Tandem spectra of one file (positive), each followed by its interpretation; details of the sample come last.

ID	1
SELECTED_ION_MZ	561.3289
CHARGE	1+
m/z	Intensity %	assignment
79.0545	12.8	C6H7+
81.0701	10.1	C6H9+
83.0857	64.6	C6H11+
93.0700	8.5	C7H9+
95.0855	4.7	C7H11+
97.1013	68.2	C7H13+
107.0857	24.0	C8H11+
109.0651	3.8
109.1011	4.4	C8H13+
111.0805	31.1	C7H11O+
121.0648	4.0
121.1015	3.8
125.0962	100.0
129.0911	13.7	C7H13O2+
135.0805	8.6
139.0754	14.0	C8H11O2+
143.1070	12.2	C8H15O2+
153.0911	13.9	C9H13O2+
157.0862	19.3	C8H13O3+
171.1016	14.2	C9H15O3+
175.0967	41.3	C8H15O4+
189.1123	74.7	C9H17O4+
213.1123	38.4	C11H17O4+
227.1281	57.6	C12H19O4+
231.1226	8.4	C11H19O5+
245.1379	19.4	C12H21O5+
355.2119	25.4	C19H31O6+
369.2278	15.6	C20H33O6+
373.2227	21.8	C19H33O7+
383.2066	6.8	C20H31O7+
387.2388	21.0	C20H35O7+
397.2222	4.3	C21H33O7+
401.2170	20.3	C20H33O8+
415.2335	7.8	C21H35O8+
525.3048	19.8	C28H45O9+ (loss of 2 H2O)
543.3186	19.7	C28H47O10+ (loss of H2O)
ID: Ion formula probably C28H49O11+. It comes off at 4.9 min.

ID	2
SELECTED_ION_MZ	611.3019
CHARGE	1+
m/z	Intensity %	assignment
79.0541	1.8	C6H7+
81.0701	1.3	C6H9+
83.0495	1.0	C5H7O+
83.0857	4.2	C6H11+
93.0698	1.5	C7H9+
95.0490	1.1	C6H7O+
95.0852	1.3	C7H11+
97.0645	1.3	C6H9O+
97.1011	3.5	C7H13+
105.0699	1.0	C8H9+
107.0858	3.5	C8H11+
109.0647	1.1	C7H9O+
109.1010	1.2	C8H13+
111.0803	2.4	C7H11O+
121.1006	1.4
123.0797	1.1
125.0963	7.0
135.0804	1.4
143.1069	1.2	C8H15O2+
149.0957	1.1	C10H13O+
153.0911	1.6	C9H13O2+
163.1110	1.0	C11H15O+
171.1008	1.1	C9H15O3+
175.0968	1.3	C8H15O4+
189.1124	3.3	C9H17O4+
197.0786	7.7	C8H14NaO4+
211.0941	15.7	C9H16NaO4+
213.1122	3.6	C11H17O4+
227.1276	8.4	C12H19O4+
230.2475	1.6
249.1093	1.2	C12H18NaO4+
367.2073	1.2
423.1967	16.2
437.2133	9.7	C21H34NaO8+
455.1953	1.1
611.3011	100.0	precursor
ID: Ion formula probably C29H48NaO12+. It comes off at 5.1 min.

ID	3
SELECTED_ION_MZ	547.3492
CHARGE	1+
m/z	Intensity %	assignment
79.0545	18.2	C6H7+
81.0701	10.9	C6H9+
83.0494	5.2	C5H7O+
83.0858	20.3	C6H11+
93.0700	4.8	C7H9+
97.1013	74.0	C7H13+
107.0857	26.2	C8H11+
125.0962	100.0
135.0806	5.6
143.1068	17.0	C8H15O2+
153.0912	12.0	C9H13O2+
171.1019	10.4	C9H15O3+
189.1123	61.2	C9H17O4+
199.1329	7.3	C11H19O3+
217.1438	13.7	C11H21O4+
227.1281	19.0	C12H19O4+
245.1384	16.2	C12H21O5+
267.1956	5.2	C16H27O3+
359.2435	17.3	C19H35O6+
369.2275	21.9	C20H33O6+
387.2382	42.5	C20H35O7+
511.3266	10.5	C28H47O8+ (loss of 2 H2O)
529.3386	12.9	C28H49O9+ (loss of H2O)
ID: C28H51O10+; most likely C28H50O10 as [M+H]+. No structure assigned. It comes off at 5.0 min.

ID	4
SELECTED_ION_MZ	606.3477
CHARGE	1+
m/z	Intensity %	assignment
79.0545	6.1	C6H7+
81.0702	5.4	C6H9+
83.0857	36.6	C6H11+
93.0700	6.3	C7H9+
97.1013	42.7	C7H13+
107.0856	13.6	C8H11+
109.1010	3.4
111.0805	17.4	C7H11O+
125.0962	66.5
129.0912	3.6
135.0804	8.0
139.0754	15.0	C8H11O2+
143.1068	4.0
153.0911	20.1	C9H13O2+
157.0861	14.5	C8H13O3+
171.1017	17.3	C9H15O3+
175.0966	22.7	C8H15O4+
189.1122	51.7	C9H17O4+
213.1123	46.7	C11H17O4+
227.1280	100.0	C12H19O4+
231.1232	5.1	C11H19O5+
245.1382	15.0	C12H21O5+
365.1964	8.2
379.2121	4.8
383.2065	35.8	C20H31O7+
397.2225	20.9	C21H33O7+
401.2169	43.7	C20H33O8+
415.2330	18.4	C21H35O8+
535.2899	11.4	C29H43O9+ (loss of H9NO3)
553.2996	23.6	C29H45O10+ (loss of 2 H2O + NH3)
571.3104	20.0	C29H47O11+ (loss of H2O + NH3)
ID: Ion formula probably C29H52NO12+. It comes off at 5.0 min.

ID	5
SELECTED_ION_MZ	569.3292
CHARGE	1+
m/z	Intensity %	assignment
79.0546	5.2	C6H7+
81.0701	3.5	C6H9+
83.0496	1.5	C5H7O+
83.0857	4.1	C6H11+
85.0650	1.3	C5H9O+
93.0700	2.0	C7H9+
95.0491	1.5	C6H7O+
95.0855	2.2	C7H11+
97.0651	1.4	C6H9O+
97.1012	10.2	C7H13+
105.0701	1.1	C8H9+
107.0855	6.0	C8H11+
109.0650	1.1	C7H9O+
109.1014	2.3	C8H13+
119.0857	1.2	C9H11+
121.1011	1.3
123.0804	1.8
125.0963	13.1
135.0806	1.6
137.0964	1.2	C9H13O+
143.1070	1.7	C8H15O2+
147.1172	1.7	C11H15+
149.0962	1.3	C10H13O+
151.1120	1.2	C10H15O+
153.0910	1.4	C9H13O2+
171.1022	1.1	C9H15O3+
183.0995	7.1	C8H16NaO3+
189.1119	4.0	C9H17O4+
211.0943	7.3	C9H16NaO4+
227.1282	7.7	C12H19O4+
249.1102	2.1	C12H18NaO4+
359.2439	2.2	C19H35O6+
381.2252	19.1	C19H34NaO6+
387.2383	1.4	C20H35O7+
409.2197	19.8	C20H34NaO7+
569.3304	100.0	precursor
ID: Ion formula probably C28H50NaO10+. It comes off at 5.0 min.

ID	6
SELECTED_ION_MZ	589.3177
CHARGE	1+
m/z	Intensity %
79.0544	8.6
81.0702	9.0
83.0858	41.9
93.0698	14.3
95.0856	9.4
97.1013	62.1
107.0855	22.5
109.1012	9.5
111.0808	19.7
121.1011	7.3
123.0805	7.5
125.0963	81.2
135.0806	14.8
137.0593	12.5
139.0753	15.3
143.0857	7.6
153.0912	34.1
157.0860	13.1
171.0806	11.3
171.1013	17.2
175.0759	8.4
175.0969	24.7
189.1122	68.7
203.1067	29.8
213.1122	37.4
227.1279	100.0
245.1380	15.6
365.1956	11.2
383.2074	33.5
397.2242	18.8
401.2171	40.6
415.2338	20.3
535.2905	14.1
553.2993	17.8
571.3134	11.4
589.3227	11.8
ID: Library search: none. No confident formula. Low-mass fragments fit 157.0860 C8H13O3+, 143.0857 C11H11+, 111.0808 C7H11O+, 109.1012 C8H13+, 107.0855 C8H11+, 97.1013 C7H13+, 95.0856 C7H11+, 93.0698 C7H9+, 83.0858 C6H11+, 81.0702 C6H9+, 79.0544 C6H7+. It comes off at 5.1 min.

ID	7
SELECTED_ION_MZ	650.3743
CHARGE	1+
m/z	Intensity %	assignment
79.0546	3.5
81.0702	4.1	C6H9+
83.0857	11.4	C6H11+
93.0699	4.2	C7H9+
95.0856	3.1
97.1013	36.4	C7H13+
107.0857	9.5	C8H11+
109.1013	21.9	C8H13+
111.0804	3.2
119.0857	4.0
125.0962	55.5
135.0803	7.4
143.1064	4.6	C8H15O2+
153.0910	8.0	C9H13O2+
155.1067	11.3	C9H15O2+
171.1018	15.3	C9H15O3+
173.1175	20.0	C9H17O3+
189.1123	61.1	C9H17O4+
200.2373	4.6	C13H30N+
227.1281	100.0	C12H19O4+
229.1431	4.1	C12H21O4+
245.1386	14.9	C12H21O5+
381.2266	5.9	C21H33O6+
397.2226	20.1	C21H33O7+
399.2383	22.0	C21H35O7+
415.2330	26.1	C21H35O8+
427.2328	26.1	C22H35O8+
445.2437	33.6	C22H37O9+
551.3228	8.2	C30H47O9+ (loss of CH9NO4)
569.3320	19.3	C30H49O10+ (loss of CH7NO3)
597.3279	4.9	C31H49O11+ (loss of 2 H2O + NH3)
615.3371	10.4	C31H51O12+ (loss of H2O + NH3)
ID: Ion formula probably C31H56NO13+. It comes off at 5.0 min.

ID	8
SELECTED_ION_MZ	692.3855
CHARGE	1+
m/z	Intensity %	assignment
79.0545	5.9	C6H7+
81.0702	11.2	C6H9+
83.0494	6.1	C5H7O+
83.0856	13.3	C6H11+
91.0544	5.8	C7H7+
93.0699	10.1	C7H9+
95.0855	7.4	C7H11+
97.1013	35.9	C7H13+
107.0855	15.7	C8H11+
109.1012	8.7	C8H13+
119.0854	5.4	C9H11+
121.1013	7.2
125.0962	55.5
133.1014	16.7	C10H13+
135.0806	7.7
143.1064	7.0	C8H15O2+
151.1118	6.9	C10H15O+
153.0908	13.1	C9H13O2+
161.0962	14.5	C11H13O+
171.1018	11.9	C9H15O3+
179.1066	10.5	C11H15O2+
184.0733	10.2	C9H12O4+•
189.1123	51.1	C9H17O4+
197.1173	10.4	C11H17O3+
207.1014	5.9	C12H15O3+
225.1131	7.1	C12H17O4+
227.1280	100.0	C12H19O4+
245.1390	12.1	C12H21O5+
395.2067	9.4	C21H31O7+
397.2231	15.4	C21H33O7+
415.2331	20.9	C21H35O8+
469.2432	20.8	C24H37O9+
487.2545	34.4	C24H39O10+
621.3317	5.6
639.3384	24.2	C33H51O12+ (loss of 2 H2O + NH3)
657.3480	19.0	C33H53O13+ (loss of H2O + NH3)
ID: C33H58NO14+; most likely C33H54O14 as [M+NH4]+. No structure assigned. A better scan would help confirm this. It comes off at 5.0 min.

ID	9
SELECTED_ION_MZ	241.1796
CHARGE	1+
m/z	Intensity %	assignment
79.0545	33.9	C6H7+
81.0701	100.0	C6H9+
83.0495	6.7	C5H7O+
83.0858	25.1	C6H11+
85.0649	14.2	C5H9O+
91.0543	21.3	C7H7+
93.0700	66.8	C7H9+
95.0493	11.3	C6H7O+
95.0856	40.0	C7H11+
97.0647	21.0	C6H9O+
99.0442	9.4	C5H7O2+
99.0805	4.6	C6H11O+
105.0701	9.7	C8H9+
107.0857	43.6	C8H11+
109.0649	7.1	C7H9O+
109.1016	5.1	C8H13+
111.0805	10.2	C7H11O+
117.0700	17.6	C9H9+
119.0857	4.9	C9H11+
121.1014	24.6
129.0701	6.8	C10H9+
131.0858	24.9	C10H11+
133.1013	21.2
135.1170	29.1	C10H15+
139.1115	5.4	C9H15O+
143.0858	9.2	C11H11+ (loss of C3H14O3)
149.1327	59.1	C11H17+ (loss of C3H8O3)
157.1014	8.7	C12H13+ (loss of C2H12O3)
159.1172	33.8	C12H15+ (loss of C2H10O3)
171.1171	10.1	C13H15+ (loss of CH10O3)
173.1329	4.9	C13H17+ (loss of CH8O3)
177.1272	14.6	C12H17O+ (loss of C2H8O2)
185.1330	10.2
195.1383	16.3	C12H19O2+ (loss of C2H6O)
199.1487	9.1
200.2375	40.5
ID: Tentatively the lipid FA 12:2;O ethyl ester (C14H24O3, [M+H]+). It comes off at 5.1 min.

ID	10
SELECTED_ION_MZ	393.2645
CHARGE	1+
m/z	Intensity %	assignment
79.0545	19.8	C6H7+
81.0701	32.3	C6H9+
93.0700	46.9	C7H9+
95.0492	19.6	C6H7O+
95.0855	45.8	C7H11+
97.0651	23.6	C6H9O+
99.0442	51.2	C5H7O2+
99.0805	20.2	C6H11O+
105.0702	27.1	C8H9+
107.0855	49.9	C8H11+
109.0650	43.6	C7H9O+
109.1010	29.9	C8H13+
111.0807	19.5	C7H11O+
119.0855	33.4	C9H11+
121.1013	34.2
123.0804	42.3
125.0962	47.5
127.1119	19.5	C8H15O+
133.1013	20.6	C10H13+
135.0803	26.9
135.1169	19.5	C10H15+
137.0960	26.0	C9H13O+
145.1015	34.3	C11H13+
147.1168	32.4	C11H15+
149.0962	37.3	C10H13O+
151.1119	20.9	C10H15O+
159.1172	26.6	C12H15+
163.1118	36.5	C11H15O+
165.0911	27.0	C10H13O2+
173.1328	22.1	C13H17+
187.1123	18.4	C13H15O+
189.1276	23.0	C13H17O+
205.1225	59.9	C13H17O2+
223.1330	26.3	C13H19O3+
375.2538	30.9	C23H35O4+ (loss of H2O)
393.2633	100.0	precursor
ID: Ion formula probably C23H37O5+. A better scan would help confirm this. It comes off at 5.0 min.

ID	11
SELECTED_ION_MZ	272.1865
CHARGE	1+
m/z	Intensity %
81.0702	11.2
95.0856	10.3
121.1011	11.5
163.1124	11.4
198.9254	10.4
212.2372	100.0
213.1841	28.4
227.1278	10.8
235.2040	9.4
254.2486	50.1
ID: Ion formula C14H26NO4+; adduct and structure open. A better scan would help confirm this. It comes off at 5.0 min.

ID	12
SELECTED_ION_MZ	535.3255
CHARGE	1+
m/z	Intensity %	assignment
81.0702	5.6	C6H9+
93.0700	6.8	C7H9+
95.0493	5.9	C6H7O+
95.0857	7.1	C7H11+
97.0650	3.8	C6H9O+
99.0443	5.7	C5H7O2+
105.0699	5.4	C8H9+
107.0857	7.3	C8H11+
109.0650	4.6	C7H9O+
109.1013	5.8	C8H13+
111.0806	4.1	C7H11O+
123.0809	6.2
125.0961	7.6
133.1014	5.5	C10H13+
135.0809	5.1
145.1015	5.1	C11H13+
147.1169	4.1	C11H15+
149.0966	6.1	C10H13O+
151.1117	4.2	C10H15O+
161.0966	3.9	C11H13O+
163.1123	4.1	C11H15O+
165.0905	5.3	C10H13O2+
191.1045	10.0
193.1214	5.0
249.1480	6.1	C15H21O3+
251.1258	3.9
277.1781	10.5
279.1577	4.4
319.1875	13.0
333.2019	9.0
393.2259	6.0	C22H33O6+
419.2421	6.6	C24H35O6+
435.2749	14.9	C25H39O6+
477.2833	4.9	C27H41O7+ (loss of C3H6O)
517.3142	8.2	C30H45O7+ (loss of H2O)
535.3249	100.0	precursor
ID: Ion formula probably C30H47O8+. A better scan would help confirm this. It comes off at 5.0 min.
Ranked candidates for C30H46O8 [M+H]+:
Cucurbitacin H, CC1(C)C(=O)C(O)CC2C1=CCC1C2(C)C(=O)CC2(C)C(C(C)(O)C(=O)CC(O)C(C)(C)O)C(O)CC12C, p=10%
CC(C)(O)C(O)CC(=O)C(C)(O)C1C(O)CC2(C)C3CC=C4C(CC(=O)C(O)C4(C)C)C3(C)C(=O)CC12C, p=8%
none of these, p=82%

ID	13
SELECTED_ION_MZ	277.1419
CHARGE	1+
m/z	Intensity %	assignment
79.0545	38.9	C6H7+
81.0701	65.9	C6H9+
85.0649	19.2	C5H9O+
91.0544	26.7	C7H7+
93.0700	100.0	C7H9+
95.0493	17.0	C6H7O+
95.0856	55.4	C7H11+
99.0441	19.2	C5H7O2+
105.0701	36.8	C8H9+
107.0857	80.5	C8H11+
109.0649	21.2	C7H9O+
109.1014	40.8	C8H13+
119.0857	44.9	C9H11+
121.1013	69.0
123.0806	21.0
123.1168	15.9	C9H15+
125.0961	19.1
131.0858	22.2	C10H11+
133.1013	50.0	C10H13+
135.0806	19.1
135.1169	57.1	C10H15+
137.0962	25.3	C9H13O+
145.1015	31.0	C11H13+
147.1170	28.3	C11H15+
149.0961	23.1	C10H13O+
149.1328	48.8	C11H17+
151.1118	18.3	C10H15O+
159.1170	27.9	C12H15+
161.1325	24.7	C12H17+
163.1120	21.2	C11H15O+
171.1169	17.3	C13H15+
173.1324	16.7	C13H17+
175.1480	16.8	C13H19+
259.1704	17.4
259.2063	25.8
277.1416	91.6	precursor
ID: C14H22NaO4+; most likely C14H22O4 as [M+Na]+. No structure assigned. It comes off at 5.0 min.

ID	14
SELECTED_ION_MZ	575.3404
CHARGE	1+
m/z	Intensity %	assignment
79.0545	10.1	C6H7+
81.0701	8.9	C6H9+
83.0494	3.7
83.0857	19.0	C6H11+
93.0700	5.8	C7H9+
97.1013	73.6	C7H13+
107.0856	21.9	C8H11+
109.1013	4.0
111.0803	3.7
125.0962	100.0
135.0806	9.6
143.1067	11.3	C8H15O2+
153.0911	16.8	C9H13O2+
171.1017	17.8	C9H15O3+
189.1123	82.4	C9H17O4+
227.1281	76.0	C12H19O4+
245.1386	18.7	C12H21O5+
277.1802	3.3
295.1928	3.1
369.2277	33.5	C20H33O6+
387.2381	35.7	C20H35O7+
397.2227	10.5	C21H33O7+
415.2331	20.3	C21H35O8+
539.3215	19.3	C29H47O9+ (loss of 2 H2O)
557.3329	13.2	C29H49O10+ (loss of H2O)
ID: Ion formula probably C29H51O11+. It comes off at 5.1 min.

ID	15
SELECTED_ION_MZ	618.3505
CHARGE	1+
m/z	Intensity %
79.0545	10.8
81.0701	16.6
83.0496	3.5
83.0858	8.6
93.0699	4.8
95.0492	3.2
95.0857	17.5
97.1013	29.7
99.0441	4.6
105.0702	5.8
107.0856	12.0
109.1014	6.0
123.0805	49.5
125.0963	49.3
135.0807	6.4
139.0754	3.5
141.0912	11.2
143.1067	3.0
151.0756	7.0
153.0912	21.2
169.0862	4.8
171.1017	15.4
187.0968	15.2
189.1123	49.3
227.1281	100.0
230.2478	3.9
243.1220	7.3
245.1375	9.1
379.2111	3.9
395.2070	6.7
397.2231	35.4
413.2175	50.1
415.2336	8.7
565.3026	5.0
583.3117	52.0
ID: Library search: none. Candidate ion formulas, none certain: C30H52NO12+ 0.33. Neutral losses: H2O + NH3 to 583.3117. Low-mass fragments fit 171.1017 C9H15O3+, 141.0912 C8H13O2+, 109.1014 C8H13+, 107.0856 C8H11+, 105.0702 C8H9+, 97.1013 C7H13+, 95.0857 C7H11+, 83.0858 C6H11+, 81.0701 C6H9+, 79.0545 C6H7+. It comes off at 5.1 min.

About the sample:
Source given for the study: Homo sapiens
MS platform: Q Exactive
Sample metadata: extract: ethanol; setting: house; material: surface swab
Data set: Homechem LCMS data
